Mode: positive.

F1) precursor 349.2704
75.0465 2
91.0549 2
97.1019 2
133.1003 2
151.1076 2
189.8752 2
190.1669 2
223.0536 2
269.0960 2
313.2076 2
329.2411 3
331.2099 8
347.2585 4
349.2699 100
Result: Small ions: 133.1003 C10H13+. Elutes at 9.7 min.

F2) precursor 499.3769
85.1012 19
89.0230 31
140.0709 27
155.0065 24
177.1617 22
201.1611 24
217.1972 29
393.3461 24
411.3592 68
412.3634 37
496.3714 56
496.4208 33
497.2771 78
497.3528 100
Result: Small ions: 140.0709 C7H10NO2+, 89.0230 C3H5O3+, 85.1012 C6H13+. Elutes at 9.7 min.

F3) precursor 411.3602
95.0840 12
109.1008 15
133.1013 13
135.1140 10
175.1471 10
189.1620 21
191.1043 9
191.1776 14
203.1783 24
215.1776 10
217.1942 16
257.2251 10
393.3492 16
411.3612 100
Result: C29H47O+; most likely C29H46O as [M+H]+. No structure assigned. Elutes at 9.8 min.
Ranked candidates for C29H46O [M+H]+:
- CC1(C)CCC2CCC3(C)C(=CCC4C5(C)CCC(=O)C(C)(C)C5CCC43C)C2C1: 0.29
- CC1CCC2(C)CCC3(C)C(=CCC4C5(C)CCC(=O)C(C)C5CCC43C)C2C1C: 0.03
- not listed: 0.68
Peaks:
- 411.3612 C29H47O+ precursor
- 393.3492 C29H45+ (H2O lost)
- 257.2251 C19H29+
- 217.1942 C16H25+
- 215.1776 C16H23+
- 203.1783 C15H23+
- 191.1776 C14H23+
- 189.1620 C14H21+
- 175.1471 C13H19+
- 133.1013 C10H13+
- 109.1008 C8H13+
- 95.0840 C7H11+

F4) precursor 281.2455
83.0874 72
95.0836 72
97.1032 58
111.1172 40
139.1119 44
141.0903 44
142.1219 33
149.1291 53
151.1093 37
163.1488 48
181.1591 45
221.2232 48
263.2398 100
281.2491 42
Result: The ion is C18H33O2+. This scan alone may not settle the call. Some main peaks are unassigned, so the spectrum may be mixed. Elutes at 9.9 min.

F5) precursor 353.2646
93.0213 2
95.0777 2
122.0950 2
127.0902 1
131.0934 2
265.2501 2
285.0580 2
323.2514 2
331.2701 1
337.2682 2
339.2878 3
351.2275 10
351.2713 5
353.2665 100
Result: Tentative composition C19H38NaO4+. This ion alone may not settle the call. Elutes at 9.9 min.

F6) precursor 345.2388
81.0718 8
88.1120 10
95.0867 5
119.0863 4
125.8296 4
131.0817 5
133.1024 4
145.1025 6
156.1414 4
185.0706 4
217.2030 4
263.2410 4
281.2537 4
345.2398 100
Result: Small ions: 88.1120 C5H14N+. Elutes at 9.9 min.

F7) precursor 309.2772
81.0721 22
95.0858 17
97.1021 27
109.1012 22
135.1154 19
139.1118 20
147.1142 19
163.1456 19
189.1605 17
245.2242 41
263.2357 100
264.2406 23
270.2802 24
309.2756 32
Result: A weak lead: FA 18:2 ethyl ester, C20H36O2, [M+H]+. Elutes at 9.9 min.
Peaks:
- 309.2756 C20H37O2+ precursor
- 263.2357 C18H31O+ (C2H6O lost)
- 245.2242 C18H29+ (C2H8O2 lost)
- 139.1118 C9H15O+
- 135.1154 C10H15+
- 109.1012 C8H13+
- 95.0858 C7H11+

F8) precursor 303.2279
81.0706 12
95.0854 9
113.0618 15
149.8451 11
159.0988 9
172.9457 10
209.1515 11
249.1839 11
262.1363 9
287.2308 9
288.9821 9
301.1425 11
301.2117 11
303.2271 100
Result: Tentative composition C18H32NaO2+. This scan alone may not settle the call. Elutes at 9.9 min.

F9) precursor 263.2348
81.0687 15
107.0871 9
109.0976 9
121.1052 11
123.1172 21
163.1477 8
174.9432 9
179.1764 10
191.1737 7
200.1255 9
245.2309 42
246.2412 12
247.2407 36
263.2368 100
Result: The ion is C18H31O+. This scan alone may not settle the call. Elutes at 9.9 min.

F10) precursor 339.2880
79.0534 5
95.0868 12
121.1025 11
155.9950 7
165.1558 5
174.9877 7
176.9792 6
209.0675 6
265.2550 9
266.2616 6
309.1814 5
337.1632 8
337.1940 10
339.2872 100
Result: Tentative composition C21H39O3+. Elutes at 9.9 min.

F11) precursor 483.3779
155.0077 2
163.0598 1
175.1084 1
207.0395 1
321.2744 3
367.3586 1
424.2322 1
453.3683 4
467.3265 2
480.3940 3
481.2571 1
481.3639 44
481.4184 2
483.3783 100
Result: Tentative composition C30H52NaO3+. This scan alone may not settle the call. Elutes at 9.9 min.

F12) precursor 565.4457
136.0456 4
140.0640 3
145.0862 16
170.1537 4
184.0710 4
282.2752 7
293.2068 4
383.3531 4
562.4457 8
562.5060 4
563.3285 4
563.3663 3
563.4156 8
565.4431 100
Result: Small ions: 170.1537 C10H20NO+. Elutes at 10.0 min.

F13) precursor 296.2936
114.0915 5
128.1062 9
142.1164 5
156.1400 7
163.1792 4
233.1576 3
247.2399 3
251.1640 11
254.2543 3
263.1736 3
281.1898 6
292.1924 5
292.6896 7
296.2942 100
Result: Tentative composition C19H38NO+. Elutes at 10.0 min.

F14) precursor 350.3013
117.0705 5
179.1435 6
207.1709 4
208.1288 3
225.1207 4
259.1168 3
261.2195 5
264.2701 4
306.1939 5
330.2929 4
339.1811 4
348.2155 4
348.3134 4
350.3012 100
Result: Tentative composition C20H41NNaO2+. This ion alone may not settle the call. Elutes at 10.0 min.

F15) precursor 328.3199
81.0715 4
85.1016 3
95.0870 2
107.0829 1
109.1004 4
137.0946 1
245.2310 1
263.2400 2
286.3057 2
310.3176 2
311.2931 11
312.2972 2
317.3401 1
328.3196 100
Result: The ion is C20H42NO2+. Elutes at 10.0 min.

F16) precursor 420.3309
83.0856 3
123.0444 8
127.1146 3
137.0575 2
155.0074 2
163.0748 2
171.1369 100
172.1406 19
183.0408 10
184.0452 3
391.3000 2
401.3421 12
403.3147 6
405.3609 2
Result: Likely Triethylene glycol bis(2-ethylhexanoate), CCCCC(CC)C(=O)OCCOCCOCCOC(=O)C(CC)CCCC or a close isomer (C22H42O6, [M+NH4]+). This scan alone may not settle the call. Elutes at 10.0 min.
Ranked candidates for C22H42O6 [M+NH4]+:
- Triethylene glycol bis(2-ethylhexanoate), CCCCC(CC)C(=O)OCCOCCOCCOC(=O)C(CC)CCCC: 0.27
- not listed: 0.73
Peaks:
- 171.1369 C10H19O2+
- 123.0444 C7H7O2+

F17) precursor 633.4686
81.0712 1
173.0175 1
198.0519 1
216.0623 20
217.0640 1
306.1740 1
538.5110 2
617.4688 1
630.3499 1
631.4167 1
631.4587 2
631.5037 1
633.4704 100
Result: Tentative composition C36H66NaO7+. This ion alone may not settle the call. Elutes at 10.1 min.
Peaks:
- 633.4704 C36H66NaO7+ precursor
- 216.0623 C9H12O6+•

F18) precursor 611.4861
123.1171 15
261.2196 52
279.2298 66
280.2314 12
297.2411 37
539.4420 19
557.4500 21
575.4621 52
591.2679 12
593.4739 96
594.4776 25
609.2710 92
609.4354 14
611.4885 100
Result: Tentative composition C36H67O7+. Elutes at 10.1 min.
Peaks:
- 611.4885 C36H67O7+ precursor
- 593.4739 C36H65O6+ (H2O lost)
- 575.4621 C36H63O5+ (2 H2O lost)
- 557.4500 C36H61O4+ (3 H2O lost)
- 539.4420 C36H59O3+ (H8O4 lost)
- 297.2411 C18H33O3+
- 279.2298 C18H31O2+
- 261.2196 C18H29O+
- 123.1171 C9H15+

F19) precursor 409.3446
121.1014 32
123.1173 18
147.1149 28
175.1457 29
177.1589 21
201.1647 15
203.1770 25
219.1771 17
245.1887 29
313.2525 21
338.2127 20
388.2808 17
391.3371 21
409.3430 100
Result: Tentative composition C29H45O+. Elutes at 10.1 min.

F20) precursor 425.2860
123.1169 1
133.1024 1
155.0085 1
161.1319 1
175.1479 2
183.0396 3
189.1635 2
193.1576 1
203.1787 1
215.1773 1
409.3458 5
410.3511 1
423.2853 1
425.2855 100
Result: Small ions: 161.1319 C12H17+, 123.1169 C9H15+. Elutes at 10.1 min.

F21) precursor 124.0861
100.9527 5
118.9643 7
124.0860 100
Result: Tentative composition C6H10N3+. This scan alone may not settle the call. Elutes at 10.1 min.

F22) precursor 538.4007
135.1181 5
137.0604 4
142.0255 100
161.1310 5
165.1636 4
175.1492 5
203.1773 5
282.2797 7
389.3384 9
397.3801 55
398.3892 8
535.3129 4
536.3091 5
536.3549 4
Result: C31H57NO4P+; most likely C31H56NO4P as [M+H]+. No structure assigned. Class: Steroids and steroid derivatives. Elutes at 10.1 min.
Ranked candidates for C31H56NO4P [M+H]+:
- CCC(CCC(C)C1CCC2C3CC=C4CC(OP(=O)(O)OCCN)CCC4(C)C3CCC12C)C(C)C: 0.30
- not listed: 0.70
Peaks:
- 397.3801 C29H49+
- 203.1773 C15H23+
- 161.1310 C12H17+
- 142.0255 C2H9NO4P+

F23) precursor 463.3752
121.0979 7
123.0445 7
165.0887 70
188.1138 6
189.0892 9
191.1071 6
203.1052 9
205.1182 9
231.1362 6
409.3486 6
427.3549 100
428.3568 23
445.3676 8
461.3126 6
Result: The ion is C29H51O4+. This scan alone may not settle the call. Elutes at 10.1 min.
Peaks:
- 445.3676 C29H49O3+ (H2O lost)
- 427.3549 C29H47O2+ (2 H2O lost)
- 231.1362 C15H19O2+
- 203.1052 C13H15O2+
- 189.0892 C12H13O2+

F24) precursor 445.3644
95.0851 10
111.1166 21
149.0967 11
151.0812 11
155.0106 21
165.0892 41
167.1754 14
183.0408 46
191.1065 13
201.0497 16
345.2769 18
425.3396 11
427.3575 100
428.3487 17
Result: Tentative composition C29H49O3+. Elutes at 10.2 min.
Peaks:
- 427.3575 C29H47O2+ (H2O lost)
- 345.2769 C23H37O2+
- 191.1065 C12H15O2+
- 165.0892 C10H13O2+
- 111.1166 C8H15+
- 95.0851 C7H11+

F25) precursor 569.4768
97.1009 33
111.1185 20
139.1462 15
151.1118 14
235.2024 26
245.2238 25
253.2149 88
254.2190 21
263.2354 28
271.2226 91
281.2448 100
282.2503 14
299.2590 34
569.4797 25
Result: Small ions: 151.1118 C10H15O+, 139.1462 C10H19+, 97.1009 C7H13+. Elutes at 10.2 min.

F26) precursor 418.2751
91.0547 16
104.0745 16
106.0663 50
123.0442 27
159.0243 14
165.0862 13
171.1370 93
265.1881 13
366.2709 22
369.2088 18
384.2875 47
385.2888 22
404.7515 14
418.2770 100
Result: Neutral losses: H2S to 384.2875. Small ions: 123.0442 C7H7O2+, 91.0547 C7H7+. Elutes at 10.2 min.

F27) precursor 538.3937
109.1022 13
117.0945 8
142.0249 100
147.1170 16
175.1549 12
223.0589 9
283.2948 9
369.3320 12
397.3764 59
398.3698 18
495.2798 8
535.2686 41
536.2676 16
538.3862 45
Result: Neutral losses: C2H8NO4P to 397.3764. Small ions: 147.1170 C11H15+. Elutes at 10.3 min.

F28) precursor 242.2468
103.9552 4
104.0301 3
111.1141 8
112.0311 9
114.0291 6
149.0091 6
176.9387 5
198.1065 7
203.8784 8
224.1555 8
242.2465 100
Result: The ion is C15H32NO+. This scan alone may not settle the call. Elutes at 10.3 min.

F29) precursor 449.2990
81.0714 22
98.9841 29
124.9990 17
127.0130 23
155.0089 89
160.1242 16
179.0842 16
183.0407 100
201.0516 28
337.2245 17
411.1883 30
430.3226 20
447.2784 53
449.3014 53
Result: Not annotated. Elutes at 10.3 min.

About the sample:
Sample origin: Mus musculus
Acquired on: maXis
Study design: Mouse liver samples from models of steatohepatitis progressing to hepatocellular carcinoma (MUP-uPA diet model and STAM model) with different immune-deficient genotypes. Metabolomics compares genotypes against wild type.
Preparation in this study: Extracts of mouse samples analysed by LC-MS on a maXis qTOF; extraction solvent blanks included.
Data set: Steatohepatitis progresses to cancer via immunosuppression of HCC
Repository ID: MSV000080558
